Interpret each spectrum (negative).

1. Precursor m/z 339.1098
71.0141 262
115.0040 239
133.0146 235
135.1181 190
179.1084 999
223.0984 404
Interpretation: Ion formula probably C16H19O8-. Observed at 573 s. Energy setting: 30.
Peaks:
  71.0141 = C3H3O2-
  115.0040 = C4H3O4-
  133.0146 = C4H5O5-
  135.1181 = C10H15-
  179.1084 = C11H15O2-
  223.0984 = C12H15O4-

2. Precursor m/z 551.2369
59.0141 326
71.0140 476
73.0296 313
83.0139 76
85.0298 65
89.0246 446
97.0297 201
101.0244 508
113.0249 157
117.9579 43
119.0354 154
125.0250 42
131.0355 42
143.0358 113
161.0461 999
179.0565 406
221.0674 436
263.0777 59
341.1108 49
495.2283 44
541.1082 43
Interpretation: C24H39O14-; most likely C23H38O12 as [M+HCOO]-. No structure assigned. Observed at 576 s. Energy setting: 30.
Peaks:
  59.0141 = C2H3O2-
  71.0140 = C3H3O2-
  73.0296 = C3H5O2-
  83.0139 = C4H3O2-
  85.0298 = C4H5O2-
  89.0246 = C3H5O3-
  97.0297 = C5H5O2-
  101.0244 = C4H5O3-
  113.0249 = C5H5O3-
  119.0354 = C4H7O4-
  125.0250 = C6H5O3-
  131.0355 = C5H7O4-
  143.0358 = C6H7O4-
  161.0461 = C6H9O5-
  179.0565 = C6H11O6-
  221.0674 = C8H13O7-
  263.0777 = C10H15O8-

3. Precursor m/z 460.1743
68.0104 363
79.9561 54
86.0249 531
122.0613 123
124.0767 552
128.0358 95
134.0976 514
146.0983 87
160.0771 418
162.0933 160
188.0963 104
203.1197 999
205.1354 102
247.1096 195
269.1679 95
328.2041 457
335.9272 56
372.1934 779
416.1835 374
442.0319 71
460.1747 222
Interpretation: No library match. Candidate ion formulas, none certain: C22H26N3O8- (score 0.08, explains 77%). Neutral losses: CO2 to 416.1835. Observed at 577 s. Energy setting: 30.

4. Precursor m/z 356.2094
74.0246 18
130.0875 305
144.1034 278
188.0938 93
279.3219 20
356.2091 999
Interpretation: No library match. Formula: undetermined. Observed at 584 s. Energy setting: 30.

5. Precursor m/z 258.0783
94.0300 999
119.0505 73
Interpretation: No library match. Candidate ion formulas, none certain: C14H12NO4- (score 0.62, explains 73%). Top candidate: [M-H]- of C14H13NO4. If C14H12NO4-: assigned ions: 119.0505 C8H7O-, 94.0300 C5H4NO-. Observed at 592 s. Energy setting: 30.

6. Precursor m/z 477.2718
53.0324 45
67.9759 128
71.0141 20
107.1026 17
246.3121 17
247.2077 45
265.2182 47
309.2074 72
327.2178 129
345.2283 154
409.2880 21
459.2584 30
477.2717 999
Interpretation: Ion formula probably C23H41O10-. Observed at 606 s. Energy setting: 30.
Peaks:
  71.0141 = C3H3O2-
  247.2077 = C17H27O-
  265.2182 = C17H29O2-
  309.2074 = C18H29O4-
  327.2178 = C18H31O5-
  345.2283 = C18H33O6-
  459.2584 = C23H39O9-
  477.2717 = C23H41O10- precursor

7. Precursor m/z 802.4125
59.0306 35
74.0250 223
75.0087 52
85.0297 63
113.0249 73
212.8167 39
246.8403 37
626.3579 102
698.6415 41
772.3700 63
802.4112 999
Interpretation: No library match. Formula: undetermined. Observed at 630 s. Energy setting: 30.

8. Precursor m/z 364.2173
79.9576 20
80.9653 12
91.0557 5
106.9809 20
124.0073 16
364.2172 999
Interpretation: C17H34NO5S-; most likely C17H35NO5S as [M-H]-. No structure assigned. Likely class: Fatty Acyls. Observed at 632 s. Energy setting: 30.
Peaks:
  80.9653 = HO3S-
  91.0557 = C7H7-
  106.9809 = C2H3O3S-
  124.0073 = C2H6NO3S-
  364.2172 = C17H34NO5S- precursor

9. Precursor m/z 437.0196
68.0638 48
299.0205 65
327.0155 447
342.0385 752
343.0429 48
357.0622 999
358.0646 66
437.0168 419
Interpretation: C18H13O11S-; most likely C18H14O11S as [M-H]-. No structure assigned. Observed at 650 s. Energy setting: 30.
Peaks:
  342.0385 = C17H10O8-•
  357.0622 = C18H13O8-
  437.0168 = C18H13O11S- precursor

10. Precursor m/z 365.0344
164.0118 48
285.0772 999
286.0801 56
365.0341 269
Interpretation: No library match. Candidate ion formulas, none certain: C16H13O8S- (score 0.77, explains 88%). Top candidate: [M-H]- of C16H14O8S. Neutral losses: SO3 to 285.0772. Observed at 670 s. Energy setting: 30.

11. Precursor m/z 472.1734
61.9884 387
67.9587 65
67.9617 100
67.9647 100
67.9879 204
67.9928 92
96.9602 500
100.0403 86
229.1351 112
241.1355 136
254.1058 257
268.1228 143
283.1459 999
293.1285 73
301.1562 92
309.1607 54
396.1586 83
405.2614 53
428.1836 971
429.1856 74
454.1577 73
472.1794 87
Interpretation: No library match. Formula: undetermined. Neutral losses: CO2 to 428.1836. Observed at 671 s. Energy setting: 30.

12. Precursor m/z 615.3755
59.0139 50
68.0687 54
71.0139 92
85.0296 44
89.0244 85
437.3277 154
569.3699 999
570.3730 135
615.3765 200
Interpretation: Ion formula probably C32H55O11-. Observed at 702 s. Energy setting: 30.
Peaks:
  59.0139 = C2H3O2-
  71.0139 = C3H3O2-
  85.0296 = C4H5O2-
  89.0244 = C3H5O3-
  437.3277 = C26H45O5-
  569.3699 = C31H53O9-
  615.3765 = C32H55O11- precursor

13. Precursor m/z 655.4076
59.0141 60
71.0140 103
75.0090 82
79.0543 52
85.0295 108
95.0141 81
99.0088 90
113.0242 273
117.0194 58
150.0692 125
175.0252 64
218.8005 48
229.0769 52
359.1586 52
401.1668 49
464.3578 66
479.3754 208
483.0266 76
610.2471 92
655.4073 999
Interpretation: Ion formula probably C35H59O11-. Observed at 709 s. Energy setting: 30.
Peaks:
  59.0141 = C2H3O2-
  71.0140 = C3H3O2-
  75.0090 = C2H3O3-
  85.0295 = C4H5O2-
  95.0141 = C5H3O2-
  99.0088 = C4H3O3-
  113.0242 = C5H5O3-
  117.0194 = C4H5O4-
  150.0692 = C9H10O2-•
  175.0252 = C6H7O6-
  479.3754 = C29H51O5-
  655.4073 = C35H59O11- precursor

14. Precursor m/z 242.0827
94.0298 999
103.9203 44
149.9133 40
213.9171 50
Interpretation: C14H12NO3-; most likely C14H13NO3 as [M-H]-. No structure assigned. Observed at 718 s. Energy setting: 30.
Peaks:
  94.0298 = C5H4NO-

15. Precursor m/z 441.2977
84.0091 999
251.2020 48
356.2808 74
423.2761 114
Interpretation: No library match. Candidate ion formulas, none certain: C23H41N2O6- (score 0.86, explains 76%). Top candidate: [M-H]- of C23H42N2O6. If C23H41N2O6-: fragments: 356.2808 C20H38NO4-, 251.2020 C16H27O2-, 84.0091 C3H2NO2-. Observed at 719 s. Energy setting: 30.

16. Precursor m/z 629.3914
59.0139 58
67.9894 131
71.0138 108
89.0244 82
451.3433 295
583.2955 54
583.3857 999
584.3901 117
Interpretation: Ion formula probably C33H57O11-. Observed at 720 s. Energy setting: 30.
Peaks:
  59.0139 = C2H3O2-
  71.0138 = C3H3O2-
  89.0244 = C3H5O3-
  451.3433 = C27H47O5-
  583.3857 = C32H55O9-

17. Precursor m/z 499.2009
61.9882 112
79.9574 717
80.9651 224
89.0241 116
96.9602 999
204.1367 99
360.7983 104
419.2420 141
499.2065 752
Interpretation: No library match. Formula: undetermined. The spectrum may be mixed. Observed at 737 s. Energy setting: 30.

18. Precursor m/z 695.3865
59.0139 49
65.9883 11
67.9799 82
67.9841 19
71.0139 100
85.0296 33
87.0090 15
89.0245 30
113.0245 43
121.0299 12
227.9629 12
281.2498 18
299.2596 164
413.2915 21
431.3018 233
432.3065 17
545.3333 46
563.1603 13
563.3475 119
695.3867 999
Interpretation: Ion formula probably C33H59O15-. Observed at 753 s. Energy setting: 30.
Peaks:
  59.0139 = C2H3O2-
  71.0139 = C3H3O2-
  85.0296 = C4H5O2-
  87.0090 = C3H3O3-
  89.0245 = C3H5O3-
  113.0245 = C5H5O3-
  121.0299 = C7H5O2-
  281.2498 = C18H33O2-
  299.2596 = C18H35O3-
  413.2915 = C23H41O6-
  431.3018 = C23H43O7-
  545.3333 = C28H49O10-
  695.3867 = C33H59O15- precursor
Ranked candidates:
  C=CC(=O)OC(C)COCC(COC(C)(C)C(CCCC(=O)O)(C(=O)O)C(C)(C)OCC(COCC(C)O)OCC(C)O)OCC(C)O as [M-H]-, p=0.25
  CCOC(=O)CCCCCCCC=CCCCCCCC(C)OC1OC(CO)C(O)C(O)C1OC1OC(CO)C(O)C(O)C1O as [M+HCOO]-, p=0.08
  other, p=0.67

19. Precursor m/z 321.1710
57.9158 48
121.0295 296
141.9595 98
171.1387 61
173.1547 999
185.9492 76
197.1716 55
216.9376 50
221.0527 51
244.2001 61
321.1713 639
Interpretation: C18H25O5-; most likely C18H26O5 as [M-H]-. No structure assigned. Observed at 758 s. Energy setting: 30.
Peaks:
  121.0295 = C7H5O2-
  171.1387 = C10H19O2-
  173.1547 = C10H21O2-
  321.1713 = C18H25O5- precursor
Ranked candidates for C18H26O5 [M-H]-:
  2-(9-hydroxydecoxycarbonyl)benzoic acid, CC(O)CCCCCCCCOC(=O)c1ccccc1C(=O)O, p=0.20
  6-Hydroxy Monopropylheptylphthalate, CCCC(CCCC(C)O)COC(=O)c1ccccc1C(=O)O, p=0.12
  2-decylperoxycarbonylbenzoic acid, CCCCCCCCCCOOC(=O)c1ccccc1C(=O)O, p=0.09
  2-(1-hydroxy-8-methylnonoxy)carbonylbenzoic acid, CC(C)CCCCCCC(O)OC(=O)c1ccccc1C(=O)O, p=0.07
  other, p=0.52

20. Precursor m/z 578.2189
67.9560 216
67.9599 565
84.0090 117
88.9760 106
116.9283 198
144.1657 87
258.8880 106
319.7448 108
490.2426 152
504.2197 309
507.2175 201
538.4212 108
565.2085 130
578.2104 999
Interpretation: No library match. Formula: undetermined. Neutral losses: C2H2O3 to 504.2197. Observed at 781 s. Energy setting: 30.

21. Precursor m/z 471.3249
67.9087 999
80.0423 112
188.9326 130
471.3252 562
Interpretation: Ion formula probably C26H45O7-. The selected precursor is its M+2 isotope peak. Observed at 782 s. Energy setting: 30.

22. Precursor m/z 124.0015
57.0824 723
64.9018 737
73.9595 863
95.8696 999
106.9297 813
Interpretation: Likely inorganic or metal-containing ion. Observed at 924 s. Energy setting: 30.

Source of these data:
Instrument: Thermo Scientific Q Exactive Plus
Accession: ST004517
